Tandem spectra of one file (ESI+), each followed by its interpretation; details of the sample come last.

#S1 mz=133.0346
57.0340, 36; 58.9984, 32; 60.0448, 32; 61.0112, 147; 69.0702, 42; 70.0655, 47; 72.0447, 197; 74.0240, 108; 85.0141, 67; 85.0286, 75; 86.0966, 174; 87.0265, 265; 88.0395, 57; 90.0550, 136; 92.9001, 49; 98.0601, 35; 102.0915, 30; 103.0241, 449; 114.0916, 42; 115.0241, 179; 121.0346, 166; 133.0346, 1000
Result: Losses from the precursor: H2O to 115.0241, CH2O to 103.0241. Retention time: 19 s.

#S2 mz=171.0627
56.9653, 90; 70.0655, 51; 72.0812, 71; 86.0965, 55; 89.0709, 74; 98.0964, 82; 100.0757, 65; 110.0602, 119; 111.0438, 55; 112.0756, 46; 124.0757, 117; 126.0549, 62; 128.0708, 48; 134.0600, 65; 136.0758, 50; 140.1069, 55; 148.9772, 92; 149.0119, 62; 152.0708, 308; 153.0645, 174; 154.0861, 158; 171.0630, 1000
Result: Small ions: 126.0549 C6H8NO2+, 89.0709 C3H9N2O+. Retention time: 25 s.

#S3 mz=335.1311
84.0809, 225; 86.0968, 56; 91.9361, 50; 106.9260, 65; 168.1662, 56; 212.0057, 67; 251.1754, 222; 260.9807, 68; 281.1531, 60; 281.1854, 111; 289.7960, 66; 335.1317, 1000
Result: Small ions: 86.0968 C5H12N+, 84.0809 C5H10N+. Commonly read as 86.0968 (leucine or isoleucine immonium), 84.0809 (lysine or pipecolate immonium), though other structures fit. Retention time: 26 s.

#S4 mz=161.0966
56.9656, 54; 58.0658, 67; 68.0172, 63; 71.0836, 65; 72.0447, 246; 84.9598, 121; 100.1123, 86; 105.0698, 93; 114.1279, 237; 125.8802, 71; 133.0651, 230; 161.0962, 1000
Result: The ion is C11H13O+. A better scan would help confirm this. Retention time: 35 s.

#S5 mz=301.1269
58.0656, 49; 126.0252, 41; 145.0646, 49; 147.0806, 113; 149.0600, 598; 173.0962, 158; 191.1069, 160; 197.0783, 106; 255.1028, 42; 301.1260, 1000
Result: Small ions: 145.0646 C10H9O+, 58.0656 C3H8N+. Retention time: 153 s.

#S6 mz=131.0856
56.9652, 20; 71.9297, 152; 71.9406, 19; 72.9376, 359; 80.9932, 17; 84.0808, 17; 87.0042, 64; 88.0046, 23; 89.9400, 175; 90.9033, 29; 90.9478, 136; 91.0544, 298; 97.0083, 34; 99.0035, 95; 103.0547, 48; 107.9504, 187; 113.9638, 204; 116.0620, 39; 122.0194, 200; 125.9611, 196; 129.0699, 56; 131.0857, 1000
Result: Ion formula probably C10H11+. Some main peaks are unassigned, so the spectrum may be mixed. Retention time: 159 s.

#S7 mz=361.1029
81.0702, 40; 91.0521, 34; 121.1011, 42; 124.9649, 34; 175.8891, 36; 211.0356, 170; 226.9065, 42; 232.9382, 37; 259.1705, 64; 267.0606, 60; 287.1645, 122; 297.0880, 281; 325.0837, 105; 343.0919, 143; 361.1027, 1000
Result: Ranked ion formulas (unconfirmed): C17H17N2O7+ (score 0.81, explains 45%). The first would be C17H16N2O7 as [M+H]+. Assuming C17H17N2O7+: assigned ions: 343.0919 C17H15N2O6+, 297.0880 C16H13N2O4+, 267.0606 C11H11N2O6+, 211.0356 C8H7N2O5+, 121.1011 C9H13+, 81.0702 C6H9+. Losses from the precursor: H2O to 343.0919, CH2O2 + H2O to 297.0880. Retention time: 194 s.

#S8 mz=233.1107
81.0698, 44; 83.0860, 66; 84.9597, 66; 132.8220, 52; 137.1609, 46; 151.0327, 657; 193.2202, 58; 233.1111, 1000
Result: Tentatively N-Cyclohexyl-1,3-benzothiazol-2-amine, c1ccc2sc(NC3CCCCC3)nc2c1 or a related isomer (C13H16N2S, [M+H]+). Retention time: 249 s.
Chance of each structure for C13H16N2S [M+H]+: 0.32 N-Cyclohexyl-1,3-benzothiazol-2-amine, c1ccc2sc(NC3CCCCC3)nc2c1; 0.03 3-cyclohexyl-1H-benzimidazole-2-thione, S=c1[nH]c2ccccc2n1C1CCCCC1; 0.65 something else
Annotated peaks: 233.1111 C13H17N2S+ (precursor); 151.0327 C7H7N2S+ (C6H10 lost); 83.0860 C6H11+; 81.0698 C6H9+

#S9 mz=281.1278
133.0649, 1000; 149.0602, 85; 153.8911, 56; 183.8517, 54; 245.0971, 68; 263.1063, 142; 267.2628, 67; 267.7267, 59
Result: Ranked ion formulas (unconfirmed): C17H17N2O2+ (score 0.24, explains 45%). Retention time: 258 s.

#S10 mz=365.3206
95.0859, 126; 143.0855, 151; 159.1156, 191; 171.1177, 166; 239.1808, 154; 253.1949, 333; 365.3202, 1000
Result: Ion formula probably C27H41+. Retention time: 314 s.
Annotated peaks: 365.3202 C27H41+ (precursor); 253.1949 C19H25+; 171.1177 C13H15+; 143.0855 C11H11+; 95.0859 C7H11+

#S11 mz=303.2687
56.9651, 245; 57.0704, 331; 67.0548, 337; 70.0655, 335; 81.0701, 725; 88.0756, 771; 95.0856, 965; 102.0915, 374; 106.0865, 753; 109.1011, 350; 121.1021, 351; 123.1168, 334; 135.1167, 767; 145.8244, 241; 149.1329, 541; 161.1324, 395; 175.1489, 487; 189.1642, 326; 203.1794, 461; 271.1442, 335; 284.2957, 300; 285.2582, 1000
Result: Losses from the precursor: H2O to 285.2582. Small ions: 161.1324 C12H17+, 149.1329 C11H17+, 135.1167 C10H15+, 123.1168 C9H15+, 109.1011 C8H13+, 102.0915 C5H12NO+, 95.0856 C7H11+, 88.0756 C4H10NO+, 81.0701 C6H9+, 70.0655 C4H8N+, 67.0548 C5H7+, 57.0704 C4H9+. Commonly read as 70.0655 (proline immonium), though other structures fit. Retention time: 345 s.

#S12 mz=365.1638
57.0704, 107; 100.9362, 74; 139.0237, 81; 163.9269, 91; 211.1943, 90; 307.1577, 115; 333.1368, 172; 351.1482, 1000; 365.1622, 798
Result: Ranked ion formulas (unconfirmed): C16H29O7S+ (score 0.17, explains 73%). Losses from the precursor: CH4O to 333.1368. Small ions: 57.0704 C4H9+. Retention time: 345 s.

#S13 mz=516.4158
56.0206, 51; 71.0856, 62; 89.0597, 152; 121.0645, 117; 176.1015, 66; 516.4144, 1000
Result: Likely formula C29H55N3O3 ([M+Na]+, ion C29H55N3NaO3+). This ion alone may not settle the call. Retention time: 431 s.
Annotated peaks: 516.4144 C29H55N3NaO3+ (precursor); 121.0645 C8H9O+; 71.0856 C5H11+

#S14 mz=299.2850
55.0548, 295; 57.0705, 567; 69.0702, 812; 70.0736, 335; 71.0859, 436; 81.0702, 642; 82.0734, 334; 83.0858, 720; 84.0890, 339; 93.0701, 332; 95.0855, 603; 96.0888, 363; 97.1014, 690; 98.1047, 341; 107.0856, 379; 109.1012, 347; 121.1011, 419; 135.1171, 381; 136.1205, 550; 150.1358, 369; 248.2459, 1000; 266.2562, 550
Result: Small ions: 97.1014 C7H13+, 95.0855 C7H11+, 93.0701 C7H9+, 83.0858 C6H11+, 81.0702 C6H9+, 71.0859 C5H11+, 69.0702 C5H9+, 55.0548 C4H7+. Retention time: 469 s.

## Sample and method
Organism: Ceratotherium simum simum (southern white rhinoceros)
MS platform: Q Exactive
Method: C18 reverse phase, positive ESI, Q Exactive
Health: healthy
Extract: methanol-water (1:1)
Sex: female
Material: feces
Data set: SD Zoo - Rhino fecal samples 2019
